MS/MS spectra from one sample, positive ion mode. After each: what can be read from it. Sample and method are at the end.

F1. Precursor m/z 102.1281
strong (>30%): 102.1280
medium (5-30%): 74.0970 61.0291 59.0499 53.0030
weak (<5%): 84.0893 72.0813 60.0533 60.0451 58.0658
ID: Ion formula probably C6H16N+. Retention 10.4 min.

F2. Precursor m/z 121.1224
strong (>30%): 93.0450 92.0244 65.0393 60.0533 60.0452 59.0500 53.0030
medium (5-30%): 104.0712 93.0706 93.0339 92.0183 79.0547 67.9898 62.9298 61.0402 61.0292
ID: Formula: undetermined. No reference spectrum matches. Retention 10.4 min.

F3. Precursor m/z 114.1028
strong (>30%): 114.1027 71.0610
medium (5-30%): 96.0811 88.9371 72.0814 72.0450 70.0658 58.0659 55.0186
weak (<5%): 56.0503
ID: C5H12N3+; most likely C5H11N3 as [M+H]+. No structure assigned. Retention 10.4 min.
Peak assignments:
  114.1027 = C5H12N3+ precursor
  72.0814 = C4H10N+ (loss of CH2N2)
  71.0610 = C3H7N2+ (loss of C2H5N)
  70.0658 = C4H8N+ (loss of CH4N2)
  58.0659 = C3H8N+ (loss of C2H4N2)
  56.0503 = C3H6N+ (loss of C2H6N2)

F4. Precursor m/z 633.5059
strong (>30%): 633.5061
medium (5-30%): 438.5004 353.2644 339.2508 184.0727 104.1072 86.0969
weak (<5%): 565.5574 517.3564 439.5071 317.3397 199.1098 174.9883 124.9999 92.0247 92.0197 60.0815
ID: By mass alone: 104.1072 C5H14NO+, 92.0247 C4H2N3+, 86.0969 C5H12N+. Formula: undetermined. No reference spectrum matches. Retention 10.4 min.

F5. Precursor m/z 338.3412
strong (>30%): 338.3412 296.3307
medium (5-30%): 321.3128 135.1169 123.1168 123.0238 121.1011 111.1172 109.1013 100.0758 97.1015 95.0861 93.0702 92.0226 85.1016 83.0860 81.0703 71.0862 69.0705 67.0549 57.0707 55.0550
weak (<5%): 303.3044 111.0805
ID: Ion formula C22H44NO+; adduct and structure open. Retention 10.4 min.

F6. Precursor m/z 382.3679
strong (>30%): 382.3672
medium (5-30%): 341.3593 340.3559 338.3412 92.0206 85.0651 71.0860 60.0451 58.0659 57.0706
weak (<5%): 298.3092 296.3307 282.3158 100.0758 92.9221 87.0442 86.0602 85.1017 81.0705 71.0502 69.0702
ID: Ion formula probably C24H48NO2+. Retention 10.5 min.
Peak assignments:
  382.3672 = C24H48NO2+ precursor
  282.3158 = C19H40N+
  100.0758 = C5H10NO+
  87.0442 = C4H7O2+
  86.0602 = C4H8NO+
  85.1017 = C6H13+
  85.0651 = C5H9O+
  81.0705 = C6H9+
  71.0860 = C5H11+
  71.0502 = C4H7O+
  69.0702 = C5H9+
  60.0451 = C2H6NO+
  58.0659 = C3H8N+
  57.0706 = C4H9+

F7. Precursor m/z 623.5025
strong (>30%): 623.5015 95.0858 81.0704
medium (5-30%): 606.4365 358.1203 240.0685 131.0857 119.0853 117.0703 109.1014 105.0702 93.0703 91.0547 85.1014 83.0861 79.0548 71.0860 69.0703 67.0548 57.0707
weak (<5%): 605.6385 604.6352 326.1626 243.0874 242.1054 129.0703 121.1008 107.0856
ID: Ion formula probably C41H67O4+. Retention 10.5 min.
Peak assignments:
  623.5015 = C41H67O4+ precursor
  131.0857 = C10H11+
  129.0703 = C10H9+
  121.1008 = C9H13+
  119.0853 = C9H11+
  117.0703 = C9H9+
  109.1014 = C8H13+
  107.0856 = C8H11+
  105.0702 = C8H9+
  95.0858 = C7H11+
  93.0703 = C7H9+
  91.0547 = C7H7+
  85.1014 = C6H13+
  83.0861 = C6H11+
  81.0704 = C6H9+
  79.0548 = C6H7+
  71.0860 = C5H11+
  69.0703 = C5H9+
  67.0548 = C5H7+
  57.0707 = C4H9+

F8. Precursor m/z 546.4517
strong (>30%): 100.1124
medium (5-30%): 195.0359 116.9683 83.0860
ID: Ranked ion formulas (unconfirmed): C34H60NO4+ (52% of fragment height). If C34H60NO4+: main product ions: 100.1124 C6H14N+, 83.0860 C6H11+. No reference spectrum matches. Retention 10.5 min.

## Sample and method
Organism: Homo sapiens
Mass spectrometer: Q-Exactive MS
Study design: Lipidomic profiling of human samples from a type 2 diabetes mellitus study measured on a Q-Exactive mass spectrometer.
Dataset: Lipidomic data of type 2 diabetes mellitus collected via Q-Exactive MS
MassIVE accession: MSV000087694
